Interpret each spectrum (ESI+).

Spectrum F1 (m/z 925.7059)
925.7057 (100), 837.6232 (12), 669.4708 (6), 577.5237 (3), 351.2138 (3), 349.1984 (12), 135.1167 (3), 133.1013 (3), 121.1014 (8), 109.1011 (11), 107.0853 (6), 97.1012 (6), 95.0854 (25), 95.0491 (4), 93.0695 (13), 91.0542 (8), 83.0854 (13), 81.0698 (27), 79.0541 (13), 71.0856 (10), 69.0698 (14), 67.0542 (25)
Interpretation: Small ions: 135.1167 C10H15+, 133.1013 C10H13+, 121.1014 C9H13+, 109.1011 C8H13+, 107.0853 C8H11+, 97.1012 C7H13+, 95.0854 C7H11+, 95.0491 C6H7O+, 93.0695 C7H9+, 91.0542 C7H7+, 83.0854 C6H11+, 81.0698 C6H9+, 79.0541 C6H7+, 71.0856 C5H11+, 69.0698 C5H9+, 67.0542 C5H7+. Often a marker: 91.0542 (benzyl or tropylium); isomers are possible. RT = 334 s

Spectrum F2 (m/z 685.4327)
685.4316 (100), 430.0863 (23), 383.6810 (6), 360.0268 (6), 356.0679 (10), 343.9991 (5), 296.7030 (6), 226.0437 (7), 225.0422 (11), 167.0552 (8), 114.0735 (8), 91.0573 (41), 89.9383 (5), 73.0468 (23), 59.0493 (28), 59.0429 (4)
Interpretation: Best ion formula, uncertain: C42H63NaO4P+. This ion alone may not settle the call. RT = 324 s

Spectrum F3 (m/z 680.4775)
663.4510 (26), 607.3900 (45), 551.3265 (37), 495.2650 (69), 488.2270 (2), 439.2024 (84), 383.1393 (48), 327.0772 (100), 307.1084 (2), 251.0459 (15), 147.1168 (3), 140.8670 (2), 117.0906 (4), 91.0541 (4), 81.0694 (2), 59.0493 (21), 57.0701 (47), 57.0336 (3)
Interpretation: Likely Tris(2,4-di-tert-butylphenyl)phosphate, CC(C)(C)c1ccc(OP(=O)(Oc2ccc(C(C)(C)C)cc2C(C)(C)C)Oc2ccc(C(C)(C)C)cc2C(C)(C)C)c(C(C)(C)C)c1 (C42H63O4P, [M+NH4]+). (p = 0.72). RT = 312 s.
Possible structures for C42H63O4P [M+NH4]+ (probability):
Tris(2,4-di-tert-butylphenyl)phosphate, CC(C)(C)c1ccc(OP(=O)(Oc2ccc(C(C)(C)C)cc2C(C)(C)C)Oc2ccc(C(C)(C)C)cc2C(C)(C)C)c(C(C)(C)C)c1, p=0.72
something else, p=0.28
Peaks:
57.0701 = C4H9+ (*C(C)(C)C)
59.0493 = C3H7O+
251.0459 = C12H12O4P+
327.0772 = C18H16O4P+
383.1393 = C22H24O4P+
439.2024 = C26H32O4P+
495.2650 = C30H40O4P+
551.3265 = C34H48O4P+
607.3900 = C38H56O4P+ loss of C4H11N
663.4510 = C42H64O4P+ loss of NH3

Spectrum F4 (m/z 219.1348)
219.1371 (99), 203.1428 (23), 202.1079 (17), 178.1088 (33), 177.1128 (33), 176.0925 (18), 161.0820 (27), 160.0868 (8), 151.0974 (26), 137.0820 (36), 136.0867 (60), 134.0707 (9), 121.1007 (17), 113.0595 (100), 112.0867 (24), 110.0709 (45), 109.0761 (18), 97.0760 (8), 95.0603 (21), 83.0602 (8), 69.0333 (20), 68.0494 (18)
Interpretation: Precursor loses NH3 to 202.1079. Small ions: 161.0820 C8H9N4+, 160.0868 C9H10N3+, 151.0974 C7H11N4+, 137.0820 C6H9N4+, 136.0867 C7H10N3+, 134.0707 C7H8N3+, 121.1007 C9H13+, 113.0595 C6H9O2+, 112.0867 C5H10N3+, 110.0709 C5H8N3+, 97.0760 C5H9N2+, 83.0602 C4H7N2+, 69.0333 C4H5O+, 68.0494 C4H6N+. Often a marker: 110.0709 (histidine immonium); isomers are possible. RT = 310 s

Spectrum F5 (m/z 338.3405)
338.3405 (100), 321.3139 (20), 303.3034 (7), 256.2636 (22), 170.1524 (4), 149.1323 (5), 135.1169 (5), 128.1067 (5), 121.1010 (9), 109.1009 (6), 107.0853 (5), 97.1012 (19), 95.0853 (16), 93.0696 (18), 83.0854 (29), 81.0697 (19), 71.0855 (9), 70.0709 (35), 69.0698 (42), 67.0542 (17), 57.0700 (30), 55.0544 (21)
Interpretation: A weak lead: FA 22:1 amide, C22H43NO, [M+H]+. (p = 0.54). RT = 325 s.
Peaks:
55.0544 = C4H7+
57.0700 = C4H9+
67.0542 = C5H7+
69.0698 = C5H9+
71.0855 = C5H11+
81.0697 = C6H9+
83.0854 = C6H11+
93.0696 = C7H9+
95.0853 = C7H11+
97.1012 = C7H13+
107.0853 = C8H11+
109.1009 = C8H13+
121.1010 = C9H13+
128.1067 = C7H14NO+
135.1169 = C10H15+
149.1323 = C11H17+
256.2636 = C16H34NO+ loss of C6H10
303.3034 = C22H39+ loss of H2O + NH3
321.3139 = C22H41O+ loss of NH3
338.3405 = C22H44NO+ precursor

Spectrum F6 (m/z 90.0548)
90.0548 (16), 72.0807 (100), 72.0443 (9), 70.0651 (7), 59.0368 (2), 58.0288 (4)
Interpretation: Ion formula C3H8NO2+; adduct and structure open. Some main peaks are unassigned, so the spectrum may be mixed. RT = 334 s

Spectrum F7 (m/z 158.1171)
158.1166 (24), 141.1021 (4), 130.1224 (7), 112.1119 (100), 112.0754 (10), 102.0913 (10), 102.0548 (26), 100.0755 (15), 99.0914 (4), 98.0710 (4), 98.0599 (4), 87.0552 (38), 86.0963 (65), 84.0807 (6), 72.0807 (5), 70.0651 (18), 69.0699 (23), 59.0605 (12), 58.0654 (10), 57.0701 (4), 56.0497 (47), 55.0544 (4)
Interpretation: Ion C8H16NO2+, likely [M+H]+ of C8H15NO2; structure open. (p = 0.87). RT = 327 s.
Possible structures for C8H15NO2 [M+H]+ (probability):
2-(ethenylamino)-4-methylpentanoic acid, C=CNC(CC(C)C)C(=O)O, p=0.13
2-methyl-4-(2-methylpropyl)-1,3-oxazolidin-5-one, CC(C)CC1NC(C)OC1=O, p=0.04
something else, p=0.83
Peaks:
55.0544 = C4H7+
56.0497 = C3H6N+
57.0701 = C4H9+
58.0654 = C3H8N+
69.0699 = C5H9+ loss of C3H7NO2
70.0651 = C4H8N+ loss of C4H8O2
72.0807 = C4H10N+ loss of C4H6O2
84.0807 = C5H10N+ loss of C3H6O2
86.0963 = C5H12N+ loss of C3H4O2
98.0599 = C5H8NO+ loss of C3H8O
100.0755 = C5H10NO+ loss of C3H6O
102.0548 = C4H8NO2+ loss of C4H8
102.0913 = C5H12NO+ loss of C3H4O
112.0754 = C6H10NO+ loss of C2H6O
112.1119 = C7H14N+ loss of CH2O2
130.1224 = C7H16NO+ loss of CO
158.1166 = C8H16NO2+ precursor

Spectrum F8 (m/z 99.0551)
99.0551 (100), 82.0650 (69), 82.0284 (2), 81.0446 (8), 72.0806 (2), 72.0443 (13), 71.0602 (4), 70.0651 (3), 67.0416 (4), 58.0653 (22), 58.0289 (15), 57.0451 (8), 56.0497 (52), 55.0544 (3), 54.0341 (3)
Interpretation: Ion C4H7N2O+, likely [M+H]+ of C4H6N2O; structure open. (p = 0.87). RT = 330 s.
Peaks:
54.0341 = C3H4N+ loss of CH3NO
56.0497 = C3H6N+ loss of HNCO
57.0451 = C2H5N2+ loss of C2H2O
58.0289 = C2H4NO+ loss of C2H3N
71.0602 = C3H7N2+ loss of CO
72.0443 = C3H6NO+ loss of HCN
81.0446 = C4H5N2+ loss of H2O
99.0551 = C4H7N2O+ precursor

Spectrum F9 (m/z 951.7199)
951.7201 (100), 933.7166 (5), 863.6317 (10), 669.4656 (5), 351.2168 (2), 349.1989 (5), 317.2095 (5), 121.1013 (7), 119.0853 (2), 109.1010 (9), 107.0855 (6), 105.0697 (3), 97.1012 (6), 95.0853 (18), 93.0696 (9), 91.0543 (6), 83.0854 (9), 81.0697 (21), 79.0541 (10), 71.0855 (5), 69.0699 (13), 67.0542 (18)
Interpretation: Small ions: 121.1013 C9H13+, 119.0853 C9H11+, 109.1010 C8H13+, 107.0855 C8H11+, 105.0697 C8H9+, 97.1012 C7H13+, 95.0853 C7H11+, 93.0696 C7H9+, 91.0543 C7H7+, 83.0854 C6H11+, 81.0697 C6H9+, 79.0541 C6H7+, 71.0855 C5H11+, 69.0699 C5H9+, 67.0542 C5H7+. Often a marker: 91.0543 (benzyl or tropylium); isomers are possible. RT = 335 s

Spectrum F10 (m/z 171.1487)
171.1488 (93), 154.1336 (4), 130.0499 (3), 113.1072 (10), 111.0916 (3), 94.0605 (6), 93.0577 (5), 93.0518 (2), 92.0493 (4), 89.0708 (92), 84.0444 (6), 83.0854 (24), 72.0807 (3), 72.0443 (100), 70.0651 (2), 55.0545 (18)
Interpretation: Ion C9H19N2O+, likely [M+H]+ of C9H18N2O; structure open. (p = 0.89). RT = 311 s.
Possible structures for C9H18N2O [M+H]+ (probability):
3-Cyclohexyl-1,1-dimethylurea, CN(C)C(=O)NC1CCCCC1, p=0.28
something else, p=0.72
Peaks:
55.0545 = C4H7+
72.0443 = C3H6NO+ loss of C6H13N
83.0854 = C6H11+ loss of C3H8N2O
84.0444 = C4H6NO+ loss of C5H13N
89.0708 = C3H9N2O+ loss of C6H10
113.1072 = C6H13N2+ loss of C3H6O
171.1488 = C9H19N2O+ precursor

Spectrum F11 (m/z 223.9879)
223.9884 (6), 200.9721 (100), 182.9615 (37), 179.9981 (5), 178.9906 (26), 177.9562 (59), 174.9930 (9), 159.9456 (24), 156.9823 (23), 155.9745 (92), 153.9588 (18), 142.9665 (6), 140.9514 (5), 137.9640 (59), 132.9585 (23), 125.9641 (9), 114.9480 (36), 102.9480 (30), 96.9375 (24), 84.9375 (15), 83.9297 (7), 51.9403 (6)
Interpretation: Likely inorganic or metal-containing ion. (p = 0.80). RT = 345 s

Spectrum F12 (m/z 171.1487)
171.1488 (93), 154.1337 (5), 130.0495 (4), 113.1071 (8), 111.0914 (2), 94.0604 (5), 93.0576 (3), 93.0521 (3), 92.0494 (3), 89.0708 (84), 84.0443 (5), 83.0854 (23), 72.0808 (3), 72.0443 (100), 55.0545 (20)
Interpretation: Ion C9H19N2O+, likely [M+H]+ of C9H18N2O; structure open. (p = 0.89). RT = 321 s.
Possible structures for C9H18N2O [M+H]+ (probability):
3-Cyclohexyl-1,1-dimethylurea, CN(C)C(=O)NC1CCCCC1, p=0.28
something else, p=0.72
Peaks:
55.0545 = C4H7+
72.0443 = C3H6NO+ loss of C6H13N
83.0854 = C6H11+ loss of C3H8N2O
84.0443 = C4H6NO+ loss of C5H13N
89.0708 = C3H9N2O+ loss of C6H10
113.1071 = C6H13N2+ loss of C3H6O
171.1488 = C9H19N2O+ precursor

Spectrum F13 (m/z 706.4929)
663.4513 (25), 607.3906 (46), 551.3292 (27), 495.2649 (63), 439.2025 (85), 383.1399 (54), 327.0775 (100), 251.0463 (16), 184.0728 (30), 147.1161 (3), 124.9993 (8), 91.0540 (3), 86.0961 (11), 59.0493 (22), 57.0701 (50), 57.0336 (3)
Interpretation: Small ions: 86.0961 C5H12N+, 59.0493 C3H7O+, 57.0701 C4H9+. RT = 310 s

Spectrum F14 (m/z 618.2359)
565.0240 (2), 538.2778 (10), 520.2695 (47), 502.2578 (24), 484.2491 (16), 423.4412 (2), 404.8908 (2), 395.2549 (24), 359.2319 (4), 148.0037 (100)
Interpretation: [M+Na]+ of C26H45NO10S2; a weak lead is 3-Sulfocholyltaurine, CC(CCC(=O)NCCS(=O)(=O)O)C1CCC2C3C(O)CC4CC(OS(=O)(=O)O)CCC4(C)C3CC(O)C12C or something close to it. Likely class: Steroids and steroid derivatives. (p = 0.52). RT = 346 s.
Possible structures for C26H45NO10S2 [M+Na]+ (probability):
3-Sulfocholyltaurine, CC(CCC(=O)NCCS(=O)(=O)O)C1CCC2C3C(O)CC4CC(OS(=O)(=O)O)CCC4(C)C3CC(O)C12C, p=0.11
CC(CCC(=O)NCCS(=O)(=O)O)C1CCC2C3C(OS(=O)(=O)O)CC4CC(O)CCC4(C)C3CC(O)C12C, p=0.09
CC(CCC(=O)NCCS(=O)(=O)O)C1CCC2C3C(OS(=O)(=O)O)C(O)C4CC(O)CCC4(C)C3CCC12C, p=0.07
something else, p=0.73
Peaks:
484.2491 = C22H39NNaO9+
520.2695 = C26H43NNaO6S+ loss of H2O4S
538.2778 = C26H45NNaO7S+ loss of SO3

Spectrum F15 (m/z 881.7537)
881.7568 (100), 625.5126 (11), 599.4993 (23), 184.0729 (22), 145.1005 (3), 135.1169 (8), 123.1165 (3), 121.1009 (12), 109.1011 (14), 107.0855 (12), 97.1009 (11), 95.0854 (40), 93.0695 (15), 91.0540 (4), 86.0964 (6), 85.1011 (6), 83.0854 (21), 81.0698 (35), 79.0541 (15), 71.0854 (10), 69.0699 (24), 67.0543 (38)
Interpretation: Small ions: 145.1005 C11H13+, 135.1169 C10H15+, 123.1165 C9H15+, 121.1009 C9H13+, 109.1011 C8H13+, 107.0855 C8H11+, 97.1009 C7H13+, 95.0854 C7H11+, 93.0695 C7H9+, 91.0540 C7H7+, 86.0964 C5H12N+, 85.1011 C6H13+, 83.0854 C6H11+, 81.0698 C6H9+, 79.0541 C6H7+, 71.0854 C5H11+, 69.0699 C5H9+, 67.0543 C5H7+. RT = 335 s

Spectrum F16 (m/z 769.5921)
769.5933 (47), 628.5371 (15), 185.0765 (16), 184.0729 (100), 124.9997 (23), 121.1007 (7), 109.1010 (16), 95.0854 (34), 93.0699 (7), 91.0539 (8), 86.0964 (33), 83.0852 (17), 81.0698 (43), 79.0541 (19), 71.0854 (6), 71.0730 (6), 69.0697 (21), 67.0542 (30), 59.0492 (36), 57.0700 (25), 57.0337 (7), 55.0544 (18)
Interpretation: Likely the lipid PC O-36:4 (C44H82NO7P, [M+H]+). What was isolated is the M+1 isotope of that ion. (p = 0.70). RT = 328 s

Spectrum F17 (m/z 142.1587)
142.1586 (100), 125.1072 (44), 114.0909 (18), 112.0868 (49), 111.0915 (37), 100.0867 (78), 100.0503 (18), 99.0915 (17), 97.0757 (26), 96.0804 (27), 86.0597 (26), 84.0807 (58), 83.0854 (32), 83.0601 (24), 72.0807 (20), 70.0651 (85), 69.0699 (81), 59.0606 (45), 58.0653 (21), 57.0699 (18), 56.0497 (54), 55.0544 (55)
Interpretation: Ion formula C9H20N+; adduct and structure open. RT = 316 s

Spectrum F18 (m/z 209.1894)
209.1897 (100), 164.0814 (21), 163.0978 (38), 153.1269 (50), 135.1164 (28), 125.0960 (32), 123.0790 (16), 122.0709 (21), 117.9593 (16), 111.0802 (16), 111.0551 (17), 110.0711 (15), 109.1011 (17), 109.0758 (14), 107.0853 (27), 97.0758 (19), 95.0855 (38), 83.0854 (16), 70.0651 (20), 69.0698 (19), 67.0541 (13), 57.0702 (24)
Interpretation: Precursor loses C4H8 to 153.1269. Small ions: 153.1269 C10H17O+, 135.1164 C10H15+, 125.0960 C8H13O+, 111.0802 C7H11O+, 109.1011 C8H13+, 107.0853 C8H11+, 95.0855 C7H11+, 83.0854 C6H11+, 69.0698 C5H9+, 67.0541 C5H7+, 57.0702 C4H9+. RT = 336 s

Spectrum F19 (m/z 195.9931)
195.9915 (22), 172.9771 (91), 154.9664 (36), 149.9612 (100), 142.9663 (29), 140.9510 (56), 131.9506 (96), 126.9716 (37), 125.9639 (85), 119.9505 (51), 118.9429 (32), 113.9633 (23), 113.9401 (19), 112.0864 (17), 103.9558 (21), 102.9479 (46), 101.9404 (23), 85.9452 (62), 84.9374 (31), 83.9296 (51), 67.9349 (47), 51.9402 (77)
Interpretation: Likely inorganic or metal-containing ion. (p = 0.80). RT = 345 s

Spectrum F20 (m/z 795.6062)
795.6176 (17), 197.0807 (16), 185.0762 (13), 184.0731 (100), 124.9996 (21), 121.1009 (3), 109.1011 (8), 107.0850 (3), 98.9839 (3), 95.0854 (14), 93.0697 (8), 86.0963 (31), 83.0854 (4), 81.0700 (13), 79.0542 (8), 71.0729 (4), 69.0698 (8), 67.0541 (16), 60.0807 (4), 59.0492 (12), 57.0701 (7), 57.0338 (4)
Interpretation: Small ions: 109.1011 C8H13+, 95.0854 C7H11+, 93.0697 C7H9+, 86.0963 C5H12N+, 81.0700 C6H9+, 79.0542 C6H7+, 69.0698 C5H9+, 67.0541 C5H7+, 59.0492 C3H7O+, 57.0701 C4H9+. RT = 336 s

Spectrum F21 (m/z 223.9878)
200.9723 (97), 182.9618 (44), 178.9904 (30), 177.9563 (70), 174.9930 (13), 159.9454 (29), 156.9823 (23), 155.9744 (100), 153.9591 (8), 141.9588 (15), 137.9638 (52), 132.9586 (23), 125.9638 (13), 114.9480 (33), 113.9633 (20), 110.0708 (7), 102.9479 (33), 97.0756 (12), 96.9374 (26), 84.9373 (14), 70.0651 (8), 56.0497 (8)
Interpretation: Likely inorganic or metal-containing ion. (p = 0.80). RT = 316 s

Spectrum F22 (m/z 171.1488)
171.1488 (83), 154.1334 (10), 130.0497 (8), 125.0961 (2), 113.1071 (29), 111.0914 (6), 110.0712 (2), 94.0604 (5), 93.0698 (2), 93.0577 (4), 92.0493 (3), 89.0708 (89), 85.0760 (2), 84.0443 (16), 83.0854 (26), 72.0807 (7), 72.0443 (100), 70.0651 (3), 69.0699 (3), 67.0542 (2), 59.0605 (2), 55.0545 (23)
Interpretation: Ion C9H19N2O+, likely [M+H]+ of C9H18N2O; structure open. (p = 0.87). RT = 342 s.
Possible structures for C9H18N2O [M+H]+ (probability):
3-Cyclohexyl-1,1-dimethylurea, CN(C)C(=O)NC1CCCCC1, p=0.27
something else, p=0.73
Peaks:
55.0545 = C4H7+
72.0443 = C3H6NO+ loss of C6H13N
72.0807 = C4H10N+ loss of C5H9NO
83.0854 = C6H11+ loss of C3H8N2O
84.0443 = C4H6NO+ loss of C5H13N
89.0708 = C3H9N2O+ loss of C6H10
111.0914 = C6H11N2+ loss of C3H8O
113.1071 = C6H13N2+ loss of C3H6O
171.1488 = C9H19N2O+ precursor

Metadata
Instrument: Q Exactive
Run type: blank
Method: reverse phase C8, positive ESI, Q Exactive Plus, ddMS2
Dataset: Mice GIMap Large-Intestine Positive
